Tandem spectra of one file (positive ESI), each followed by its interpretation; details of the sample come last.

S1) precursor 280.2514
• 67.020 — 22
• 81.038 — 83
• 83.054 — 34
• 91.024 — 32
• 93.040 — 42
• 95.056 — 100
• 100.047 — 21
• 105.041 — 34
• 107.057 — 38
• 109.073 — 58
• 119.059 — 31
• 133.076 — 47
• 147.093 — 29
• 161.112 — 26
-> Unassigned. Observed at 227 s.

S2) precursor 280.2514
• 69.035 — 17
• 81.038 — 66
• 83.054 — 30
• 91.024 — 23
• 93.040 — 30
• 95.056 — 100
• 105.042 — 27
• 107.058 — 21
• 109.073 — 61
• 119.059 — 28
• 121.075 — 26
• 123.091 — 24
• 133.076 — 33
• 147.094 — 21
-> Unknown. Observed at 229 s.

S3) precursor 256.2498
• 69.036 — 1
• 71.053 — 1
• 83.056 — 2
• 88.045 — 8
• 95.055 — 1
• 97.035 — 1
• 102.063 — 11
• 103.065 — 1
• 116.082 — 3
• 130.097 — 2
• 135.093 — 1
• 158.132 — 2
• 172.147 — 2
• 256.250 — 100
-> Unknown. Observed at 252 s.

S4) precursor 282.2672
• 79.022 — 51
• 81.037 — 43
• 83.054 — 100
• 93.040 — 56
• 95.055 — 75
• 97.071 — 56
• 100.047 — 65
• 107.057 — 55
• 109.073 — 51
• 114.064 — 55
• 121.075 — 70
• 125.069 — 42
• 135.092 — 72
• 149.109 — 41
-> Not annotated. Observed at 260 s.

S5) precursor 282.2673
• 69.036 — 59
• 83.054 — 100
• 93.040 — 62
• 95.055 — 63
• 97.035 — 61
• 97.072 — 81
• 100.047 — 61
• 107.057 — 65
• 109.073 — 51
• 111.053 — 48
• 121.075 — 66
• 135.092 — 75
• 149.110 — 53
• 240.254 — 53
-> Unknown. Observed at 262 s.

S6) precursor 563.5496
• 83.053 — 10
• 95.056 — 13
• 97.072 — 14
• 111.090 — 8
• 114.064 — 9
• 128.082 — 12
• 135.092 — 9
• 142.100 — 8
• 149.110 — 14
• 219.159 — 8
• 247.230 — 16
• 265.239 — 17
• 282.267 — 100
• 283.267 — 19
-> Small ions: 135.092 C8H11N2+. Observed at 268 s.

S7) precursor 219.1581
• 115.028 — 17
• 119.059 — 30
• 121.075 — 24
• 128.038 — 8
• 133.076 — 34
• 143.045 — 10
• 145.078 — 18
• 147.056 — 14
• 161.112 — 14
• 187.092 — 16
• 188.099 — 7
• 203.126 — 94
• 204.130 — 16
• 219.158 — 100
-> Unknown. Observed at 273 s.

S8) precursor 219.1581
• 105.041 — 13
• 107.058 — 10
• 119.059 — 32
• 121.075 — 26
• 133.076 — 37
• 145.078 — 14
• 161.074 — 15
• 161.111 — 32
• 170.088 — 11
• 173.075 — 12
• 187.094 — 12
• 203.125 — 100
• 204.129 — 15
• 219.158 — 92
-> No confident match or formula. Observed at 276 s.

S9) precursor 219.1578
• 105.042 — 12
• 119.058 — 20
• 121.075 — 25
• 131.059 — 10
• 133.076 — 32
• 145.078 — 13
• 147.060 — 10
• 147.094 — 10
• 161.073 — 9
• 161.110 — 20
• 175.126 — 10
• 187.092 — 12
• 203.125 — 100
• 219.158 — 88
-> No annotation. Observed at 278 s.

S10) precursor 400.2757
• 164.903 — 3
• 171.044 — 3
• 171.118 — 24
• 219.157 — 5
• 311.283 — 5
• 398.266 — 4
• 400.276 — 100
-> Best ion formula, uncertain: C27H34N3+. Confidence 0.54. Observed at 280 s.
Peak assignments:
  m/z 400.276 precursor
  m/z 171.118 C13H15+

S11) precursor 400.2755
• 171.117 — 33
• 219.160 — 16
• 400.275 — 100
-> Best ion formula, uncertain: C27H34N3+. Confidence 0.54. Observed at 283 s.
Peak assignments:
  m/z 400.275 precursor
  m/z 171.117 C13H15+

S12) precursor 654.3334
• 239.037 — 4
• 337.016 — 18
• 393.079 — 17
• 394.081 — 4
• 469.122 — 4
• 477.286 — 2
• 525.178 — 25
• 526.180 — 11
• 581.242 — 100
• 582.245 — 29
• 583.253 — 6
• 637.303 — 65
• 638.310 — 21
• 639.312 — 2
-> Best ion formula, uncertain: C33H54NO8P2+. The call may need more than this one scan. Confidence 0.67. Observed at 294 s.
Structure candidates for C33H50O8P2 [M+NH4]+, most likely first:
  CC(C)(C)c1ccc(OP2(=O)OCC3(CO2)COP(=O)(Oc2ccc(C(C)(C)C)cc2C(C)(C)C)OC3)c(C(C)(C)C)c1, p=0.34
  other, p=0.66
Peak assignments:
  m/z 637.303 C33H51O8P2+
  m/z 581.242 C29H43O8P2+
  m/z 525.178 C25H35O8P2+

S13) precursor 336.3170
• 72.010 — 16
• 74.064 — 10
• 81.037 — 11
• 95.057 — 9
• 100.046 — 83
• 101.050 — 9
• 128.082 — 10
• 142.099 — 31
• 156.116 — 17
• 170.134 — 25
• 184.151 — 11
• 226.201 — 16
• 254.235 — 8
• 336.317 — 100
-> Small ions: 128.082 C5H10N3O+. Observed at 323 s.

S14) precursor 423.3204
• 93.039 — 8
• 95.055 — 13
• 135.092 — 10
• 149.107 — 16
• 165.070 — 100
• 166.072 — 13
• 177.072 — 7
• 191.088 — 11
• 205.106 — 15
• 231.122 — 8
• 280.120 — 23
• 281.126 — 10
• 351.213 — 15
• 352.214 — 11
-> Small ions: 149.107 C9H13N2+, 135.092 C8H11N2+. Observed at 341 s.

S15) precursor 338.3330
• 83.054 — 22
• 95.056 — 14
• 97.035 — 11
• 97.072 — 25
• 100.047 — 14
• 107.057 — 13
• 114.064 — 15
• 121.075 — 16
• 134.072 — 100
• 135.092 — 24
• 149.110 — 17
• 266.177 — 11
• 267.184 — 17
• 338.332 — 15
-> Small ions: 135.092 C8H11N2+. Observed at 352 s.

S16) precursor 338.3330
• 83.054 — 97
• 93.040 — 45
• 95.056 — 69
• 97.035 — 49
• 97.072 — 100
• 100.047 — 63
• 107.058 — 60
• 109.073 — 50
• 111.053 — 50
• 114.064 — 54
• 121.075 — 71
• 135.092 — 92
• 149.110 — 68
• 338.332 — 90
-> Small ions: 135.092 C8H11N2+. Observed at 357 s.

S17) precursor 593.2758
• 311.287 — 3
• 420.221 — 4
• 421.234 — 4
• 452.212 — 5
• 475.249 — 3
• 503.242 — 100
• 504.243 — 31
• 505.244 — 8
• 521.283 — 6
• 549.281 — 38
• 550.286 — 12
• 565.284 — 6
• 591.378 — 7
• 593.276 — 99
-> Best ion formula, uncertain: C35H37N4O5+. A better scan would help confirm this. Confidence 0.69. Observed at 370 s.
Peak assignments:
  m/z 593.276 precursor
  m/z 503.242 C29H33N3O5+•
  m/z 452.212 C32H26N3+

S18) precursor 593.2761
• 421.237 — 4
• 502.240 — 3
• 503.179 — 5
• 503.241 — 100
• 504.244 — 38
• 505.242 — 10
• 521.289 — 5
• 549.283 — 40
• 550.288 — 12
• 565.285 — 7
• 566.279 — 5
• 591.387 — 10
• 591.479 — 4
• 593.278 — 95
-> Composition C35H37N4O5+; not identified further. A better scan would help confirm this. Observed at 371 s.

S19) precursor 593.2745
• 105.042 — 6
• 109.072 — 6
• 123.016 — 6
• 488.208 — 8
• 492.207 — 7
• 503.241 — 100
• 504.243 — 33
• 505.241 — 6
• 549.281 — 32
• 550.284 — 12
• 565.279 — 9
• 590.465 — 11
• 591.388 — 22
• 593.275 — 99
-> Best ion formula, uncertain: C35H37N4O5+. A better scan would help confirm this. Observed at 373 s.

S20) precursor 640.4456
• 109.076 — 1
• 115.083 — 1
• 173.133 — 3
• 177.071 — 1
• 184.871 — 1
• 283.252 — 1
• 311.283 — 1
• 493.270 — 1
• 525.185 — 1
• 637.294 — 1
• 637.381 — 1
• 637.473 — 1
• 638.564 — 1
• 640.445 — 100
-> Small ions: 173.133 C13H17+, 109.076 C6H9N2+. Observed at 390 s.

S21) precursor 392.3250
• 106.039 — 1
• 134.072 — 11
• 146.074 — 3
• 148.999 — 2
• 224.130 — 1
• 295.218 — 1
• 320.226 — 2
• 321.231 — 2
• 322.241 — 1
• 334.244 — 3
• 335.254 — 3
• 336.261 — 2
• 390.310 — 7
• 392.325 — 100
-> Precursor loses C4H8 to 336.261. Small ions: 134.072 C7H8N3+. Observed at 394 s.

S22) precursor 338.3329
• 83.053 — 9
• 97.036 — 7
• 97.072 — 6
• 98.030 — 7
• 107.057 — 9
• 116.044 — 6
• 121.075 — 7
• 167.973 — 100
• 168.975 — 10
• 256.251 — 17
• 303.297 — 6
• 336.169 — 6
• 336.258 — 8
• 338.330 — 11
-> Unassigned. Observed at 403 s.

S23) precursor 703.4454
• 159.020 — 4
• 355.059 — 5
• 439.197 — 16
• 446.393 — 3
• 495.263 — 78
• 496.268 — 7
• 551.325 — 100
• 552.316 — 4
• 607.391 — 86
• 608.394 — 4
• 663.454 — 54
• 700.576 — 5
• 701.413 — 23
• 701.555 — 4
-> Best ion formula, uncertain: C42H65NaO5P+. Confidence 0.87. Observed at 485 s.
Peak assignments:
  m/z 663.454 C42H64O4P+
  m/z 551.325 C32H49NaO4P+
  m/z 495.263 C28H41NaO4P+

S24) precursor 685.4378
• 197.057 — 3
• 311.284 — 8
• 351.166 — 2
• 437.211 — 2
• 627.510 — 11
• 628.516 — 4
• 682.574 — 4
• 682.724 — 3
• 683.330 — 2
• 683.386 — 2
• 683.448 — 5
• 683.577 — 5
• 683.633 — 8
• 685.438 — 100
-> Composition C42H63NaO4P+; not identified further. Another ion of the same compound would help confirm this. Observed at 512 s.

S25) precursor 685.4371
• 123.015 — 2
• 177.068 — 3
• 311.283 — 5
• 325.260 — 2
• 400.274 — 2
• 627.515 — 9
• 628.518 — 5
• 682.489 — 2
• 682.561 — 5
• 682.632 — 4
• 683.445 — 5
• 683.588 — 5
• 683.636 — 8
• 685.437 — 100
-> Composition C42H63NaO4P+; not identified further. Another ion of the same compound would help confirm this. Observed at 515 s.

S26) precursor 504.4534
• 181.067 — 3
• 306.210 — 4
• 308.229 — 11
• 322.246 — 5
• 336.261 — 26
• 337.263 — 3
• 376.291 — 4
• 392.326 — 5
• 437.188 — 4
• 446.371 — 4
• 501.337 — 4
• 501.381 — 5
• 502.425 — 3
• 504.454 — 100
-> Unknown. Observed at 525 s.

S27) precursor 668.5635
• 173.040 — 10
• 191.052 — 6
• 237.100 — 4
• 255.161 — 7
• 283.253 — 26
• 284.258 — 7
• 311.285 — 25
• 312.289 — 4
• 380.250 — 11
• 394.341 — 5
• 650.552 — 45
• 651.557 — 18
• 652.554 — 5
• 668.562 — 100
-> Best ion formula, uncertain: C43H74NO4+. A better scan would help confirm this. Observed at 536 s.

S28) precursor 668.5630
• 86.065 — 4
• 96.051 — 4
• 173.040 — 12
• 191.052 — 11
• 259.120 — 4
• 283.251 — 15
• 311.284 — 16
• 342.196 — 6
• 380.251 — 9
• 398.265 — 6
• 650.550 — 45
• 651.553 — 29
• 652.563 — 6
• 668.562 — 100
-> Best ion formula, uncertain: C43H74NO4+. A better scan would help confirm this. Observed at 539 s.

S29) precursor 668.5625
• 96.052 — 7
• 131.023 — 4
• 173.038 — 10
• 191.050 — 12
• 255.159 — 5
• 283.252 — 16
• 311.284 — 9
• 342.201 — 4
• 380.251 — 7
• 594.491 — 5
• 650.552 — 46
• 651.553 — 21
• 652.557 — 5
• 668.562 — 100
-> Best ion formula, uncertain: C43H74NO4+. A better scan would help confirm this. Observed at 541 s.

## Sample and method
MS platform: impact HD
Run type: pooled QC
Study: Moorena bouillonii extracts
Keywords: Cyanobacterium, Moorena bouillonii
